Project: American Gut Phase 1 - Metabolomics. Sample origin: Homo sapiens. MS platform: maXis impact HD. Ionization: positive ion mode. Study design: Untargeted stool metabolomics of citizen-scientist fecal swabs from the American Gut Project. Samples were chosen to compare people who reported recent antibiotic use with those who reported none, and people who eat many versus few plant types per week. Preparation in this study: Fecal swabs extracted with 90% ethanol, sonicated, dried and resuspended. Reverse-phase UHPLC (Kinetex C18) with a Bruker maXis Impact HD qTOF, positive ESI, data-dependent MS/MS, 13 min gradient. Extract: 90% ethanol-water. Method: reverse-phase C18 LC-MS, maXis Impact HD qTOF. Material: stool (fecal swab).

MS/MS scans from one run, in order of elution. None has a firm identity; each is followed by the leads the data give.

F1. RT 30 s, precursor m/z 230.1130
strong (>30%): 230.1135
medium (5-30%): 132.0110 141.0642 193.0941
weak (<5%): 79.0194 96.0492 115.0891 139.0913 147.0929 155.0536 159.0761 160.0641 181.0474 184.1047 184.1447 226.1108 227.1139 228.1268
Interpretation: Low-mass fragments fit 159.0761 C6H11N2O3+. Formula: undetermined. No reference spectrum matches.

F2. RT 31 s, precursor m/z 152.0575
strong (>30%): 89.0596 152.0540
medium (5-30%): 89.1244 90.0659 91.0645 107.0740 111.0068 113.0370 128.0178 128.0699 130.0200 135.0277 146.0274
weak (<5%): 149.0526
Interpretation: Low-mass fragments fit 89.0596 C4H9O2+. Formula: undetermined. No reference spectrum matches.

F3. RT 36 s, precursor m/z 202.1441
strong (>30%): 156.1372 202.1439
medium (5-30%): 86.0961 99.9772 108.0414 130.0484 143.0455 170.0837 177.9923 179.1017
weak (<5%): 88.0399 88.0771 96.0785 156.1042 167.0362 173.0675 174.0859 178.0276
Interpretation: Ion formula probably C10H20NO3+. Likely class: Carboxylic acids and derivatives.
Peak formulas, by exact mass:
m/z 202.1439 C10H20NO3+ (precursor)
m/z 156.1372 C9H18NO+ loss of CH2O2
m/z 130.0484 C5H8NO3+ loss of C5H12
m/z 88.0399 C3H6NO2+ loss of C7H14O
m/z 86.0961 C5H12N+ loss of C5H8O3

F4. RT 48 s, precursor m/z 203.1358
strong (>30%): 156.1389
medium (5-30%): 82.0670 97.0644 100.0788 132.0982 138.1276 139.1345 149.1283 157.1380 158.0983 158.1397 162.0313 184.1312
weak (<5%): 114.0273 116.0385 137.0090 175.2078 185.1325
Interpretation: Low-mass fragments fit 149.1283 C6H17N2O2+. Formula: undetermined. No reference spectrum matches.

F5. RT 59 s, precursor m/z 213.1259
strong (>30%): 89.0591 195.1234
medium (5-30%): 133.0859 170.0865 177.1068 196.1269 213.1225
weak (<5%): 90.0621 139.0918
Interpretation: Formula: undetermined. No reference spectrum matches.

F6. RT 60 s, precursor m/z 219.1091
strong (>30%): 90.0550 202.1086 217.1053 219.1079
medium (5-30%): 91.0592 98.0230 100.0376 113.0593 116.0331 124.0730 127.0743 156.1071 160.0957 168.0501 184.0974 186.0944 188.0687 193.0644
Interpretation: Low-mass fragments fit 113.0593 C6H9O2+, 98.0230 C4H4NO2+, 90.0550 C3H8NO2+. Formula: undetermined. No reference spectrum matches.

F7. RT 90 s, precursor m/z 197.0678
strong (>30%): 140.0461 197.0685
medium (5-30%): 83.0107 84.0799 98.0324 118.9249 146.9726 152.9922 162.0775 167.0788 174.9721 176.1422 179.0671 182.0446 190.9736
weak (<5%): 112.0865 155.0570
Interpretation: Losses from the precursor: C2H2O to 155.0570. Formula: undetermined. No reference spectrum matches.

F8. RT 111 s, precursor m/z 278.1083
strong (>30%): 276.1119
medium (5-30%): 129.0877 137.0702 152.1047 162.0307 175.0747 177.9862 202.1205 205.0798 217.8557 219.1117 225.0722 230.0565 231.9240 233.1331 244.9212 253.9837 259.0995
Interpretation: Formula: undetermined. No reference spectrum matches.

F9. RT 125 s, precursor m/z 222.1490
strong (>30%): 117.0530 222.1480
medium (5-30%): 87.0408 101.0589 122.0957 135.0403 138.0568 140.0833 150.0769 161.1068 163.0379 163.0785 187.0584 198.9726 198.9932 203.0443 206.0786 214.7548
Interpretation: Ion formula probably C13H20NO2+. A better scan would help confirm this.

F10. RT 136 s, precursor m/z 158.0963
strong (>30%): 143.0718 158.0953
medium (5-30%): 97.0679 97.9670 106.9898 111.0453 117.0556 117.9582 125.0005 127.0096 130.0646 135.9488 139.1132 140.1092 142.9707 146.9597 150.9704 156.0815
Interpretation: Ion formula probably C11H12N+. May be an in-source fragment.

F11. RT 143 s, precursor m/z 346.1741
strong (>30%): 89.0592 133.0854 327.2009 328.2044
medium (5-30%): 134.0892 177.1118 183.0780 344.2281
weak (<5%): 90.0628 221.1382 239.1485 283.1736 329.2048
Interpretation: Low-mass fragments fit 133.0854 C6H13O3+, 89.0592 C4H9O2+. Formula: undetermined. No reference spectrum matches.

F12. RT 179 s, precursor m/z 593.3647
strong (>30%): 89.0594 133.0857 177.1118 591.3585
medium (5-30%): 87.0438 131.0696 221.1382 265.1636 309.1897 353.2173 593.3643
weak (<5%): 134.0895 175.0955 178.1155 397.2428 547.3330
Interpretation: Low-mass fragments fit 133.0857 C6H13O3+, 131.0696 C6H11O3+, 89.0594 C4H9O2+, 87.0438 C4H7O2+. Formula: undetermined. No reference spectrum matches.

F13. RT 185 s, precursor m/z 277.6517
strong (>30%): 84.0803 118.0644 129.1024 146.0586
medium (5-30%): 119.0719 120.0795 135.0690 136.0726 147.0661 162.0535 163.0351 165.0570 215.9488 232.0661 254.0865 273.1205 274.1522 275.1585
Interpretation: Formula: undetermined. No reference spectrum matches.

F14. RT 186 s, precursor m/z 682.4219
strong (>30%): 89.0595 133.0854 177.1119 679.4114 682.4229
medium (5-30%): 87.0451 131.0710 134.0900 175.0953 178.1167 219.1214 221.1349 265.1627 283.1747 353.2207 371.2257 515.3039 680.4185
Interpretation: Ion C29H64NO16+, likely [M+NH4]+ of C29H60O16; structure open. Likely class: Organooxygen compounds.
Peak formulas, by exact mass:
m/z 371.2257 C16H35O9+
m/z 283.1747 C12H27O7+
m/z 265.1627 C12H25O6+
m/z 219.1214 C10H19O5+
m/z 177.1119 C8H17O4+
m/z 175.0953 C8H15O4+
m/z 133.0854 C6H13O3+
m/z 89.0595 C4H9O2+

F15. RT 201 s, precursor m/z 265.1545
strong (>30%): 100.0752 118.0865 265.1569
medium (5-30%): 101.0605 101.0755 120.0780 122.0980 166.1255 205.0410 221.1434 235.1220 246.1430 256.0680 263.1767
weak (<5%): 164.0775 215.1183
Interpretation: Ion C14H21N2O3+, likely [M+H]+ of C14H20N2O3; structure open.
Peak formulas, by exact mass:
m/z 118.0865 C5H12NO2+ loss of C9H9NO
m/z 100.0752 C5H10NO+ loss of C9H11NO2
